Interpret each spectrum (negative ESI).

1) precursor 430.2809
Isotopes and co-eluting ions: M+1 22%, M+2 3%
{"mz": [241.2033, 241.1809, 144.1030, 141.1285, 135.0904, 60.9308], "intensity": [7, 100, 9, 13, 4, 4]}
Assigned ions: 241.1809 C14H25O3-, 144.1030 C7H14NO2-, 141.1285 C9H17O-. Best ion formula, uncertain: C22H40NO7-. Observed at 728 s. Collision energy 30.

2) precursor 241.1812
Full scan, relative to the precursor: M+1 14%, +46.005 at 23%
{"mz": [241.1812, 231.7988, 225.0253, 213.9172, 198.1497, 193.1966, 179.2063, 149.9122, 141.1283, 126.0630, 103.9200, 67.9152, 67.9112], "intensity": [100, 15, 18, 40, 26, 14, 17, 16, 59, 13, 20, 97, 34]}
Best ion formula, uncertain: C14H25O3-. Some main peaks are unassigned, so the spectrum may be mixed. Observed at 729 s. Collision energy 30.

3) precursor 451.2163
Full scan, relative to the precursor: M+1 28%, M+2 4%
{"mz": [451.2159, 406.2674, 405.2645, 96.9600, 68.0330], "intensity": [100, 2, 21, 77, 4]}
Best ion formula, uncertain: C24H35O6S-. Likely class: Steroids and steroid derivatives. Observed at 728 s. Collision energy 30.

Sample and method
Mass spectrometer: Thermo Scientific Q Exactive Plus
